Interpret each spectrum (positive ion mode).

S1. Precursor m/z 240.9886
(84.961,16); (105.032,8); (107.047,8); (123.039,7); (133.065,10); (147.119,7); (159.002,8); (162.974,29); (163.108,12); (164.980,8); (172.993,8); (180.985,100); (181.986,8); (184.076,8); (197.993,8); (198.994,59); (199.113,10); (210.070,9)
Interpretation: Likely inorganic or metal-containing ion. This scan alone may not settle the call. Retention time: 165 s.

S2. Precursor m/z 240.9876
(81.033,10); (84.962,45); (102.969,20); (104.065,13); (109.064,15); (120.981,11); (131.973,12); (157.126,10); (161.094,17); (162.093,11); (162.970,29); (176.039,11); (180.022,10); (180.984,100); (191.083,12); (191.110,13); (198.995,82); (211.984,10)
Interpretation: Likely inorganic or metal-containing ion. This scan alone may not settle the call. Retention time: 165 s.

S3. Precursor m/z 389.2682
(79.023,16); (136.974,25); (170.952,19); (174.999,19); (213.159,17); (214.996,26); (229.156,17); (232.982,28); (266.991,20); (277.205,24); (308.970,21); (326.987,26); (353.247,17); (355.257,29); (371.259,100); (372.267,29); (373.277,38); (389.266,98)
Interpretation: Losses from the precursor: H2O to 371.259, 2 H2O to 353.247. No formula scored well. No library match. Retention time: 166 s.

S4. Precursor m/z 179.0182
(84.961,5); (91.054,4); (100.075,4); (101.003,100) C2H6NaOS+ (C2H6OS lost); (102.999,9); (119.046,7); (134.926,8); (138.066,4); (147.008,5); (150.953,4); (151.082,5); (152.963,4); (157.068,9); (161.071,4); (167.984,5)
Interpretation: Tentative composition C4H12NaO2S2+. This scan alone may not settle the call. Retention time: 166 s.

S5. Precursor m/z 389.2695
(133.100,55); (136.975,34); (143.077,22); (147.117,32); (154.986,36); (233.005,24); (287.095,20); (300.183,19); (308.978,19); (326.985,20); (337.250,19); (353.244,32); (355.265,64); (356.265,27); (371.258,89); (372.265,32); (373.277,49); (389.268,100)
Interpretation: The ion is C24H37O4+. Some main peaks are unassigned, so the spectrum may be mixed. Retention time: 166 s.

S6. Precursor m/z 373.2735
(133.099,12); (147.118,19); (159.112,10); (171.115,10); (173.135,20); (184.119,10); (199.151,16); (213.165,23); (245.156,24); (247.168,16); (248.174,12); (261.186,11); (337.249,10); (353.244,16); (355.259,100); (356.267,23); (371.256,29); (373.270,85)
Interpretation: Low-mass fragments fit 147.118 C11H15+. No formula scored well. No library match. Retention time: 167 s.

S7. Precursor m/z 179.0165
(101.003,100) C2H6NaOS+ (C2H6OS lost); (107.003,6); (119.016,4); (119.052,13); (134.959,7); (138.052,3); (148.060,4)
Interpretation: Tentative composition C4H12NaO2S2+. This ion alone may not settle the call. Retention time: 167 s.

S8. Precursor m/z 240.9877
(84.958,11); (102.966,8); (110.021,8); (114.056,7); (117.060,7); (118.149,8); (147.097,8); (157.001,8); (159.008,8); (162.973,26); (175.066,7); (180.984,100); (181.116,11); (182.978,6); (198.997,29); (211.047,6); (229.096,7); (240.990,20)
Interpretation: Likely inorganic or metal-containing ion. This scan alone may not settle the call. Retention time: 168 s.

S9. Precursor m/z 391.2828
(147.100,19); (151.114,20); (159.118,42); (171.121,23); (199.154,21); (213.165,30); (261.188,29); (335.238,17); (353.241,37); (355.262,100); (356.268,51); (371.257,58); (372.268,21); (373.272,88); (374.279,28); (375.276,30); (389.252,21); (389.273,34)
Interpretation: The ion is C24H39O4+. Retention time: 168 s.

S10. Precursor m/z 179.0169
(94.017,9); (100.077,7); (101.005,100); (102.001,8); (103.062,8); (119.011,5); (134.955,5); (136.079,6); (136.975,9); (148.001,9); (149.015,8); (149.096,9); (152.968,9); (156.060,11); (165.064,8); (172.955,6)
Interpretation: Tentative composition C4H12NaO2S2+. This scan alone may not settle the call. Some main peaks are unassigned, so the spectrum may be mixed. Retention time: 168 s.

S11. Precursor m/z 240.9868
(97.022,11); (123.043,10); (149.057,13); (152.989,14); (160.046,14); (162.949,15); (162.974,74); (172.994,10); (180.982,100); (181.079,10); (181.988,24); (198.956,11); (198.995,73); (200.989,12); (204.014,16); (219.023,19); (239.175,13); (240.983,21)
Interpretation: Likely inorganic or metal-containing ion. This scan alone may not settle the call. Retention time: 169 s.

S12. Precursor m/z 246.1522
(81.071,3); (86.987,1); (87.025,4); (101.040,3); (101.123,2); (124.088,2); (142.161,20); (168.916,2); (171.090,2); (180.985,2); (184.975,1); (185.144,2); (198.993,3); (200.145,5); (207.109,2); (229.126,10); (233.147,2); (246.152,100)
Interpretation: The ion is C12H24NO2S+. This scan alone may not settle the call. Retention time: 170 s.

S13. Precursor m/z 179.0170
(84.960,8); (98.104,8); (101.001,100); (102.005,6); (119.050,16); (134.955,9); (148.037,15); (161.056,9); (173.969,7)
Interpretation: Tentative composition C4H12NaO2S2+. The call may need more than this one scan. Some main peaks are unassigned, so the spectrum may be mixed. Retention time: 170 s.

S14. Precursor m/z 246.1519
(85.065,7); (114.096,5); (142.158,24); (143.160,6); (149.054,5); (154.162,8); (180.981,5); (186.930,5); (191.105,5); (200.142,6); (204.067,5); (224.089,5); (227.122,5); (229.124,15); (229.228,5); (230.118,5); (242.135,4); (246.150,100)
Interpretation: Low-mass fragments fit 142.158 C9H20N+. No formula scored well. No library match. Retention time: 171 s.

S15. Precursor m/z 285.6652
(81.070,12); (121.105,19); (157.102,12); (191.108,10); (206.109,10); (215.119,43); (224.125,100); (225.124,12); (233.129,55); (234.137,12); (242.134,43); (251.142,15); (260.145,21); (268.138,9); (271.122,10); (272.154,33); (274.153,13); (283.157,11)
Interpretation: Low-mass fragments fit 81.070 C6H9+. No formula scored well. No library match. Retention time: 172 s.

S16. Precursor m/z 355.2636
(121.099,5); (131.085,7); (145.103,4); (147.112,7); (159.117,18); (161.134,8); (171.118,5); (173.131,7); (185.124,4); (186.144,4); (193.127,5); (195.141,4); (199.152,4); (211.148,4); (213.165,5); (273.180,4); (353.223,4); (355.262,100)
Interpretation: The ion is C24H35O2+. Possibly formed in the source. Retention time: 173 s.

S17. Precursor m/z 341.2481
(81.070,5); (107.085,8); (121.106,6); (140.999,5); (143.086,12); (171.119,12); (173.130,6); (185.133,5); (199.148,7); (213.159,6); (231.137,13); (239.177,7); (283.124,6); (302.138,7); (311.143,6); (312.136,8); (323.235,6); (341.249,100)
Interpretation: Tentative composition C23H33O2+. Retention time: 173 s.

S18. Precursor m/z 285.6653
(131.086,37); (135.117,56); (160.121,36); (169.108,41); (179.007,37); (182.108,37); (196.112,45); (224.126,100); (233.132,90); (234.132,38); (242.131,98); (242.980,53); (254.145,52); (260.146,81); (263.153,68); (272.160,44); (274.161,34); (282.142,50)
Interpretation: No formula scored well. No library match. Retention time: 174 s.

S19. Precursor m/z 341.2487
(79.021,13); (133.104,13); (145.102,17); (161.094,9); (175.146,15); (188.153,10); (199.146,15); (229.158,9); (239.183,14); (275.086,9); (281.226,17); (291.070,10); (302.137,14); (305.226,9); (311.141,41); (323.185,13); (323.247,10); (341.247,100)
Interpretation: Low-mass fragments fit 145.102 C11H13+. No formula scored well. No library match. Retention time: 174 s.

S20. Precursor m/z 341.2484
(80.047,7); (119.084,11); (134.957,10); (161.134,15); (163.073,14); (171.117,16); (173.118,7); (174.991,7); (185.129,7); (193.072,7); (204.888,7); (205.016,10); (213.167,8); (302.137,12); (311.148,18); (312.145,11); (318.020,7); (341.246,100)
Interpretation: Low-mass fragments fit 171.117 C13H15+. No formula scored well. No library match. Retention time: 175 s.

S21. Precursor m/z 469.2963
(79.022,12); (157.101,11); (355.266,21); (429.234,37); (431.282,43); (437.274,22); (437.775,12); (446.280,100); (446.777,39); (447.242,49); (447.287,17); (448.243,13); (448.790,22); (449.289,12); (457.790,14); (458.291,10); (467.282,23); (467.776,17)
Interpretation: Low-mass fragments fit 157.101 C12H13+. No formula scored well. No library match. Retention time: 177 s.

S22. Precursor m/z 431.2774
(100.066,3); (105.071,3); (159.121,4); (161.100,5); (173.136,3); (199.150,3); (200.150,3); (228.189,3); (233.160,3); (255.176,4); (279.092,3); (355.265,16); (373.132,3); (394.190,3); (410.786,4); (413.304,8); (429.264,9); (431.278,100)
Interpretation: No formula scored well. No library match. Retention time: 178 s.

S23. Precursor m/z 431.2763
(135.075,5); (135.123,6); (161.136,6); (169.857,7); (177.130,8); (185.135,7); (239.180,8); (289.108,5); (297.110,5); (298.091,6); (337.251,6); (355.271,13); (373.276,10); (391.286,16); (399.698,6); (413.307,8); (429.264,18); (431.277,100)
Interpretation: Tentative composition C24H40NaO5+. Retention time: 178 s.

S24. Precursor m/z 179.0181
(101.003,100) C2H6NaOS+ (C2H6OS lost); (102.997,9); (119.014,8); (119.052,17); (137.963,7); (140.019,7); (152.114,5); (152.961,8); (155.977,7)
Interpretation: Tentative composition C4H12NaO2S2+. This scan alone may not settle the call. Retention time: 178 s.

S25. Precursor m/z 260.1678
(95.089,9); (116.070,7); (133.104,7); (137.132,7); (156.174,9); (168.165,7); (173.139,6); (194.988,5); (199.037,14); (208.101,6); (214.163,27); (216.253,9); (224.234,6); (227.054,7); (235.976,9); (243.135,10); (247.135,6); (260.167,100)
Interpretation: Tentative composition C13H26NO2S+. This scan alone may not settle the call. Retention time: 184 s.

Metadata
Species: Mus musculus
Instrument: maXis
This injection: health: autism spectrum disorder model
Project: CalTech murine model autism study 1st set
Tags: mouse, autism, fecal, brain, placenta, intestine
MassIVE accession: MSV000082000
